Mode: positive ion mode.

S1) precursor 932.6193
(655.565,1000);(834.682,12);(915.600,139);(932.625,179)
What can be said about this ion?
Probably PI 40:4, C49H87O13P, as [M+NH4]+. (p = 0.82). Observed at 6.3 min.

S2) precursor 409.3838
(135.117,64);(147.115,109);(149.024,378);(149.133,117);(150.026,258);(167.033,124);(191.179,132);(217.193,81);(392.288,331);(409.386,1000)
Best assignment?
Low-mass fragments fit 149.133 C11H17+, 135.117 C10H15+. Formula: undetermined. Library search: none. Observed at 6.5 min.

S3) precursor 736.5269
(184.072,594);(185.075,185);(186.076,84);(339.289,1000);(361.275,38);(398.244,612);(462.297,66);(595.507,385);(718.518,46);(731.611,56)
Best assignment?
Precursor loses C2H8NO4P to 595.507. Best ion formula, uncertain: C42H75NO7P+. Class: Glycerophospholipids. (p = 0.78). Observed at 6.6 min.

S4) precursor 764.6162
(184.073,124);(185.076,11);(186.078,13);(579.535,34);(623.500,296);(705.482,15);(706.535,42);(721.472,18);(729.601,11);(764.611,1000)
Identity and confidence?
A weak lead: PC O-34:0;O, C42H86NO8P, [M+H]+. (p = 0.62). Observed at 6.7 min.

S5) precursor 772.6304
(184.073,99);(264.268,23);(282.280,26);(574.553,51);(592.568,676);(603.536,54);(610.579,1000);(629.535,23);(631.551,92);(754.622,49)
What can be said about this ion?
Precursor loses C6H10O5 to 610.579, C6H12O6 to 592.568. Composition C44H86NO9+; not identified further. Observed at 7.0 min.

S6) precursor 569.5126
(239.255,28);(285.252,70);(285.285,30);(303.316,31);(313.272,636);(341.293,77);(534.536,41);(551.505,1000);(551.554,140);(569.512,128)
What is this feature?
Best ion formula, uncertain: C35H69O5+. Another ion of the same compound would help confirm this. Observed at 7.1 min.

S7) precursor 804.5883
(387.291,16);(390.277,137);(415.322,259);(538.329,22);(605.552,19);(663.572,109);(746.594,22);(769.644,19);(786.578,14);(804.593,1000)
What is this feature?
Formula: undetermined. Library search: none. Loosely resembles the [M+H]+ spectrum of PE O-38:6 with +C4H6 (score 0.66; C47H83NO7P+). Observed at 7.5 min.

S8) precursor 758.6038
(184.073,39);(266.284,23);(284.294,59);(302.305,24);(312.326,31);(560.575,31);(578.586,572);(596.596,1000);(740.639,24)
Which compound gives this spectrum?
Tentative formulas, best first: C43H85NO7P+ (score 0.80, explains 95%). Top candidate: [M+H]+ of C43H84NO7P. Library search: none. Observed at 7.5 min.

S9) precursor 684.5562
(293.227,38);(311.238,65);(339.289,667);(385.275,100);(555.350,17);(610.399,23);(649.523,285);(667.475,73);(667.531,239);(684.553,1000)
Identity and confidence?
Best ion formula, uncertain: C43H74NO5+. A better scan would help confirm this. (p = 0.73). Observed at 7.6 min.

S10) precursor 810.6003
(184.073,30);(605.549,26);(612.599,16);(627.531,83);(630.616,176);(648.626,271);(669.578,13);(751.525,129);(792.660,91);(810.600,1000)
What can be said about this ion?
Precursor loses C3H9N to 751.525. A weak lead: PC 36:1, C44H86NO8P, [M+Na]+. Another ion of the same compound would help confirm this. (p = 0.56). Observed at 7.6 min.

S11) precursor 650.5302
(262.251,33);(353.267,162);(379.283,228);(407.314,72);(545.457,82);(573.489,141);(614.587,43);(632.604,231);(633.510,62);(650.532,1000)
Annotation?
Best ion formula, uncertain: C39H72NO6+. (p = 0.61). Observed at 7.7 min.

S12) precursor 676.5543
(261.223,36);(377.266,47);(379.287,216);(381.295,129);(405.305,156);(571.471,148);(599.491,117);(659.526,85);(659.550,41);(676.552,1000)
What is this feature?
Precursor loses NH3 to 659.526. Fragments: 659.526 C41H71O6+, 571.471 C37H63O4+, 377.266 C23H37O4+. Composition C41H74NO6+; not identified further. Class: Glycerolipids. (p = 0.97). Observed at 7.8 min.

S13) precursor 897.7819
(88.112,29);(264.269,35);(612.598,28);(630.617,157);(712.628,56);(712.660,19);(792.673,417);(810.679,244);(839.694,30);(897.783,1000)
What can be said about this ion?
Best ion formula, uncertain: C53H105N2O8+. (p = 0.59). Observed at 7.9 min.

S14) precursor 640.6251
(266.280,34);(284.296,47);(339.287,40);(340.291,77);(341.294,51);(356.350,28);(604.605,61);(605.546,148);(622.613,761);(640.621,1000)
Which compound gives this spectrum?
Precursor loses H2O to 622.613. Fragments: 622.613 C40H80NO3+, 339.287 C21H39O3+. A weak lead: Cer 40:0;O3, C40H81NO4, [M+H]+. (p = 0.65). Observed at 8.0 min.

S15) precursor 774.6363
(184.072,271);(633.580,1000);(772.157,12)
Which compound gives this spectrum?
A weak lead: PC O-36:1, C44H88NO7P, [M+H]+. A better scan would help confirm this. (p = 0.68). Observed at 8.0 min.

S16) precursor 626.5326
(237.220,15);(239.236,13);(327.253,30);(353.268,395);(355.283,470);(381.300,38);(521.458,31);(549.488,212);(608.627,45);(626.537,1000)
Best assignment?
Best ion formula, uncertain: C37H72NO6+. Observed at 8.0 min.

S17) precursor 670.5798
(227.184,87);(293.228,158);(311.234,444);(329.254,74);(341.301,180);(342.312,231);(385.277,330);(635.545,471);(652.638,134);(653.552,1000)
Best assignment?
Precursor loses NH3 to 653.552. Formula: undetermined. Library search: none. Observed at 8.0 min.

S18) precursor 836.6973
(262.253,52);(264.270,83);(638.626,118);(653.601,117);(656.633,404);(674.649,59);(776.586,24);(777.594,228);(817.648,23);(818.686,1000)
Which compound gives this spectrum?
Precursor loses H2O to 818.686, C6H12O6 to 656.633. Formula: undetermined. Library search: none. Observed at 8.1 min.

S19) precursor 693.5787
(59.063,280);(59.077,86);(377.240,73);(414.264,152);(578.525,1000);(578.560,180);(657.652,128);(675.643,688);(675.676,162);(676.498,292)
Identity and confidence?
Best ion formula, uncertain: C41H77N2O6+. Another ion of the same compound would help confirm this. Observed at 8.1 min.

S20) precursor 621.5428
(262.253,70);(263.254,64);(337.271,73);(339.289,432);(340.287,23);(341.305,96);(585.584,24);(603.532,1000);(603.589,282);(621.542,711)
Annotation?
Precursor loses H2O to 603.532. Peaks explained: 603.532 C39H71O4+, 341.305 C21H41O3+, 339.289 C21H39O3+. Best ion formula, uncertain: C39H73O5+. Observed at 8.1 min.

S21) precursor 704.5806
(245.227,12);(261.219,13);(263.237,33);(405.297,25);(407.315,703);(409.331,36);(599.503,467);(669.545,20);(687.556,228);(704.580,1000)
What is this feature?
Likely formula C43H74O6 ([M+NH4]+, ion C43H78NO6+). Class: Glycerolipids. (p = 0.98). Observed at 8.2 min.

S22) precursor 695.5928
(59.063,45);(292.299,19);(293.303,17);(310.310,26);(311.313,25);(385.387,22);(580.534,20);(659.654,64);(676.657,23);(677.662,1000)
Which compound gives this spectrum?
Likely inorganic or metal-containing ion. (p = 0.80). Observed at 8.5 min.

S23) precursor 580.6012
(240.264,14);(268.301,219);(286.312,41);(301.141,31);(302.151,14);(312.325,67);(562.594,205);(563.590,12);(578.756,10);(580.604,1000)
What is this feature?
Best ion formula, uncertain: C38H78NO2+. A better scan would help confirm this. Observed at 8.5 min.

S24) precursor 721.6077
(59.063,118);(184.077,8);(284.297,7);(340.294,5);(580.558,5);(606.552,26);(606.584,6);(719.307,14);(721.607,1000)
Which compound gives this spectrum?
Composition C43H81N2O6+; not identified further. Another ion of the same compound would help confirm this. Observed at 8.6 min.

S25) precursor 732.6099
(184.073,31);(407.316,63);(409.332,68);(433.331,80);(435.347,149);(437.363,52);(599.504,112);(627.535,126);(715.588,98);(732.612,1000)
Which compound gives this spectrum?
Main product ions: 715.588 C45H79O6+, 435.347 C27H47O4+, 433.331 C27H45O4+. Best ion formula, uncertain: C45H82NO6+. Class: Glycerolipids. (p = 0.81). Observed at 8.7 min.

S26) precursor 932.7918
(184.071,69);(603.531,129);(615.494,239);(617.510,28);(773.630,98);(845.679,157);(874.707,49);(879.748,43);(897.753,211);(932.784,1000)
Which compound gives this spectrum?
Precursor loses H2O + NH3 to 897.753. Best ion formula, uncertain: C57H106NO8+. Class: Glycerolipids. (p = 0.88). Observed at 8.9 min.

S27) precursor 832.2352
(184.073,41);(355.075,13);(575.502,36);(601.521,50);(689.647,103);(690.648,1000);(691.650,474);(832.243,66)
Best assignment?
Likely siloxane background ion. A better scan would help confirm this. (p = 0.93). Observed at 9.0 min.

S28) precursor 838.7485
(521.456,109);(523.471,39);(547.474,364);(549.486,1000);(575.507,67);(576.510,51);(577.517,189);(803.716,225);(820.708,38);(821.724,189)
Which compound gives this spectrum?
Main product ions: 821.724 C51H97O7+, 577.517 C37H69O4+, 549.486 C35H65O4+. Likely formula C51H96O7 ([M+NH4]+, ion C51H100NO7+). Class: Glycerolipids. (p = 0.92). Observed at 9.1 min.

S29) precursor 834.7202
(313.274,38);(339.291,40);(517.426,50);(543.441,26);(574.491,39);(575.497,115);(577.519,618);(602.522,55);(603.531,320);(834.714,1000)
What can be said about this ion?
Best ion formula, uncertain: C51H96NO7+. Observed at 9.3 min.

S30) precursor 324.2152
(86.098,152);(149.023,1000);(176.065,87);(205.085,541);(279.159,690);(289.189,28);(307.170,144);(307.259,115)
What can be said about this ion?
Tentative formulas, best first: C18H30NO4+ (score 0.19, explains 44%). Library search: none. Observed at 9.4 min.

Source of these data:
Species: Mus musculus
Study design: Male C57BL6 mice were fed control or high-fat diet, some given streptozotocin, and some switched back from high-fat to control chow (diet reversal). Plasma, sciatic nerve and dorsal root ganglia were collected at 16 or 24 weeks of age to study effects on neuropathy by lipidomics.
Material: sciatic nerve
Treatment: high-fat diet
Time: 24 weeks of age
Strain: C57BL/6
Project: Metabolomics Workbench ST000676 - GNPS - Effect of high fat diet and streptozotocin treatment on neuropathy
